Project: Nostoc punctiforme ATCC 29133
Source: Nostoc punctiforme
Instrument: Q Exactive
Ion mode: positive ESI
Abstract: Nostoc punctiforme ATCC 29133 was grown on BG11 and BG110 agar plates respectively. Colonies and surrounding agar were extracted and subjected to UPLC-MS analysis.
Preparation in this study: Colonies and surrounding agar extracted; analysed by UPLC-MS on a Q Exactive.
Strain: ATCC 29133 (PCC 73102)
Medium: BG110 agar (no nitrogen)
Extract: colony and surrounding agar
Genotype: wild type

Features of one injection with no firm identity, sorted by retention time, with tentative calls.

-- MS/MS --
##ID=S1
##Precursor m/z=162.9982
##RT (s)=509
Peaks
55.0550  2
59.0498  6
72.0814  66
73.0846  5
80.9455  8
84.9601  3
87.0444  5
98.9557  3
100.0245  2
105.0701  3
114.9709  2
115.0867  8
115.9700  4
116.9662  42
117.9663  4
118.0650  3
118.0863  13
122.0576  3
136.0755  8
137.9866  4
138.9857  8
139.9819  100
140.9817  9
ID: Likely inorganic or metal-containing ion. This scan alone may not settle the call.

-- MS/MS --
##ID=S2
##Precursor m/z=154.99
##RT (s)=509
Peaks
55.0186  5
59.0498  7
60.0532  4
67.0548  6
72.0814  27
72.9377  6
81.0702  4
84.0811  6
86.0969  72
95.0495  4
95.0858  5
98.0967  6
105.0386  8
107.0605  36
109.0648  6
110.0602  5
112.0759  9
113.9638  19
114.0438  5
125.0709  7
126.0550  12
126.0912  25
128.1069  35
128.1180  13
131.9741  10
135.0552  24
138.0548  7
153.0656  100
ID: Reads as iron adduct ion (FeC4H7N2O+). This scan alone may not settle the call.

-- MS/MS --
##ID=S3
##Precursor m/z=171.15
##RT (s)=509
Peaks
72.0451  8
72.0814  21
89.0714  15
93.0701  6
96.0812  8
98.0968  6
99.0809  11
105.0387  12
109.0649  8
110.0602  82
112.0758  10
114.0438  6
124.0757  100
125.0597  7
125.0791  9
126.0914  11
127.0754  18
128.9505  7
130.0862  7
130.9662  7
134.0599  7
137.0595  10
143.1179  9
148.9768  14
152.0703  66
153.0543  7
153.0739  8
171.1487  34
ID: Low-mass fragments fit 126.0914 C7H12NO+, 112.0758 C6H10NO+, 99.0809 C6H11O+, 98.0968 C6H12N+, 96.0812 C6H10N+, 89.0714 C3H9N2O+, 72.0814 C4H10N+, 72.0451 C3H6NO+.

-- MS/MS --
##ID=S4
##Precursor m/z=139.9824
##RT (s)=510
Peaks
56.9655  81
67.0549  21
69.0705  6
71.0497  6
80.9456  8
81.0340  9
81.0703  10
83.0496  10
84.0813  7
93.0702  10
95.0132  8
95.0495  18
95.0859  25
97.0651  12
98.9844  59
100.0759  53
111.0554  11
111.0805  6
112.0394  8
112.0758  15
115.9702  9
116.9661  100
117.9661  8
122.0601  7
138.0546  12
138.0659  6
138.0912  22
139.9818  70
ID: Not annotated.

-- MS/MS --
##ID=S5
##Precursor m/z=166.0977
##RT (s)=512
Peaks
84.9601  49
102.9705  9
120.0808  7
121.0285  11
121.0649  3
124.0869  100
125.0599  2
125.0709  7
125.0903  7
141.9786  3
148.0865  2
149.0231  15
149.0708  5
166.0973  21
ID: Low-mass fragments fit 124.0869 C6H10N3+, 120.0808 C8H10N+.

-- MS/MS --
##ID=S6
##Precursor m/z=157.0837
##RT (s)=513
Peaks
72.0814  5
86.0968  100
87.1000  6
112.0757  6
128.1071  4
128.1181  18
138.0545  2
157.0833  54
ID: Low-mass fragments fit 112.0757 C6H10NO+.

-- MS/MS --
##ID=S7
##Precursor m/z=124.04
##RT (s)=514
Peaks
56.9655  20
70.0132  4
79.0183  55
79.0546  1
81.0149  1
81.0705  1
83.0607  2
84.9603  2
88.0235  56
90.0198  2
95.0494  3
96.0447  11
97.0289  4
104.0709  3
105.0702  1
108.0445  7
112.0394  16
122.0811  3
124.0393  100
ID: Low-mass fragments fit 108.0445 C6H6NO+, 97.0289 C5H5O2+, 96.0447 C5H6NO+, 79.0183 C5H3O+.

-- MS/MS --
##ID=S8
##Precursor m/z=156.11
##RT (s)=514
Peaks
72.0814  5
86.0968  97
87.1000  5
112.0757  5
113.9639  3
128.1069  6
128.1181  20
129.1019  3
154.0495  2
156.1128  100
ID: Low-mass fragments fit 86.0968 C5H12N+, 72.0814 C4H10N+. Commonly read as 86.0968 (leucine or isoleucine immonium), though other structures fit.

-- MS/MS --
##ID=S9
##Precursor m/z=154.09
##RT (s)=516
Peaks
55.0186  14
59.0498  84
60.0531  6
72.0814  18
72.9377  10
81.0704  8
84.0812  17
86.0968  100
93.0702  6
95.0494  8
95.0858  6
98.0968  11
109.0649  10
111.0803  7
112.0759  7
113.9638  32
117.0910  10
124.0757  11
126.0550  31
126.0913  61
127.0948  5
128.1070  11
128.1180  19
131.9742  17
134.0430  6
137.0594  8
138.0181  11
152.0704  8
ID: Not annotated.

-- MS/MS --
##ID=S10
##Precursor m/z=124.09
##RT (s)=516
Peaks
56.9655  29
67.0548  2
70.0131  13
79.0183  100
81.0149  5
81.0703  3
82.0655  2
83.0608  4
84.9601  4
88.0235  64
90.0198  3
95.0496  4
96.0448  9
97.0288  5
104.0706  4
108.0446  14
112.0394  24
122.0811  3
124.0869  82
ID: No annotation.

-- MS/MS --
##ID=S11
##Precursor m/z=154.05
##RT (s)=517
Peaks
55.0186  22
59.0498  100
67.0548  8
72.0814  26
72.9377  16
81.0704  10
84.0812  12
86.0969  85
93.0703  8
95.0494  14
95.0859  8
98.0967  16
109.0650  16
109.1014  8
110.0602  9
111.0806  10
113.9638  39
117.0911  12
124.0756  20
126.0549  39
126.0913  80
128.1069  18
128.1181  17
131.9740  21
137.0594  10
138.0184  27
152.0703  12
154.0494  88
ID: Low-mass fragments fit 110.0602 C6H8NO+, 95.0494 C6H7O+, 67.0548 C5H7+, 59.0498 C3H7O+, 55.0186 C3H3O+.

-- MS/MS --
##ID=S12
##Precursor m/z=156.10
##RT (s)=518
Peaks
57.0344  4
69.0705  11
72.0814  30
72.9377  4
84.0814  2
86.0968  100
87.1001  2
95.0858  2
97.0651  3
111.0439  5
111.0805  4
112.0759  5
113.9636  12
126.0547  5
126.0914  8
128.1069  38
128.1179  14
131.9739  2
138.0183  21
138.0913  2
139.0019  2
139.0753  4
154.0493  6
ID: Low-mass fragments fit 112.0759 C6H10NO+, 86.0968 C5H12N+, 72.0814 C4H10N+. Commonly read as 86.0968 (leucine or isoleucine immonium), though other structures fit.

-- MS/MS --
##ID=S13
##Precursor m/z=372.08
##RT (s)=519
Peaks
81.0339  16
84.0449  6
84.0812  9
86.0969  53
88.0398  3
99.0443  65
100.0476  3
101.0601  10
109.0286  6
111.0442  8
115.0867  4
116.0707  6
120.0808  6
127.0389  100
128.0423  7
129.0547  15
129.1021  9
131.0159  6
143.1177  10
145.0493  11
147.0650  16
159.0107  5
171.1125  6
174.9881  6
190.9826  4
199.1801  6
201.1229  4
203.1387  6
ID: Low-mass fragments fit 129.0547 C6H9O3+, 120.0808 C8H10N+, 116.0707 C5H10NO2+, 111.0442 C6H7O2+, 109.0286 C6H5O2+, 101.0601 C5H9O2+, 99.0443 C5H7O2+, 86.0969 C5H12N+, 84.0812 C5H10N+, 84.0449 C4H6NO+, 81.0339 C5H5O+. Commonly read as 86.0969 (leucine or isoleucine immonium), though other structures fit.

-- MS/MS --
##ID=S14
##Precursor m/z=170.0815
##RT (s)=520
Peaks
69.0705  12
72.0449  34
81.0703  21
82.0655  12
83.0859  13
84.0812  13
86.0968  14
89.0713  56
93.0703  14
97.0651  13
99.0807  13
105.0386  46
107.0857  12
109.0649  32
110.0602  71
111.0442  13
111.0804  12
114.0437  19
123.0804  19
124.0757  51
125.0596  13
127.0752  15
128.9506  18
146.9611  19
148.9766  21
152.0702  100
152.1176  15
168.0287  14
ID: Low-mass fragments fit 111.0442 C6H7O2+, 110.0602 C6H8NO+, 109.0649 C7H9O+, 107.0857 C8H11+, 99.0807 C6H11O+, 97.0651 C6H9O+, 93.0703 C7H9+, 89.0713 C3H9N2O+, 84.0812 C5H10N+, 83.0859 C6H11+, 82.0655 C5H8N+, 81.0703 C6H9+, 72.0449 C3H6NO+, 69.0705 C5H9+.

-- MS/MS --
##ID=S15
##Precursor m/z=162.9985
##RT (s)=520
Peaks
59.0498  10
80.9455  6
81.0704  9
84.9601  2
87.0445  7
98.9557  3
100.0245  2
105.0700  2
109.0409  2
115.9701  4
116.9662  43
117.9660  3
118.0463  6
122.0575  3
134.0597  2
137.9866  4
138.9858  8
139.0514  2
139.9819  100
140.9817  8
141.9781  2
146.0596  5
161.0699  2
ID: Not annotated.

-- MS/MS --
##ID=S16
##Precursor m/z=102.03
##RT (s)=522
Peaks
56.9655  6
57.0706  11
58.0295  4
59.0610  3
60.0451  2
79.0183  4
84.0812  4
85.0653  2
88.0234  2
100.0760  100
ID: No annotation.

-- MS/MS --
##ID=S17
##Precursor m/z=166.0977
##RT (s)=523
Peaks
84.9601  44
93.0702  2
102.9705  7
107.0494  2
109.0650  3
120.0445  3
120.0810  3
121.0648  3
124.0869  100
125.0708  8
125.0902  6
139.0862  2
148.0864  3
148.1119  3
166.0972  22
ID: Low-mass fragments fit 124.0869 C6H10N3+.

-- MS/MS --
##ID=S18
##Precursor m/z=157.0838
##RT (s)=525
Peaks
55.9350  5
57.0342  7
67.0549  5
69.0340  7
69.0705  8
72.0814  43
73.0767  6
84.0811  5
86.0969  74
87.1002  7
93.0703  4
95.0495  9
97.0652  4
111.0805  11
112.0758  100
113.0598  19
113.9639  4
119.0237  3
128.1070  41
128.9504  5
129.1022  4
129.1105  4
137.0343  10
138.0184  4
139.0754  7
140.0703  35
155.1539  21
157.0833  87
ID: Low-mass fragments fit 113.0598 C6H9O2+, 112.0758 C6H10NO+.

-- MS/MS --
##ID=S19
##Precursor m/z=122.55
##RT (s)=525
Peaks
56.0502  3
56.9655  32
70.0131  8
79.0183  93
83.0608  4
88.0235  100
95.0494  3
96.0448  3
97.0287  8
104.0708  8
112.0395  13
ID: No annotation.
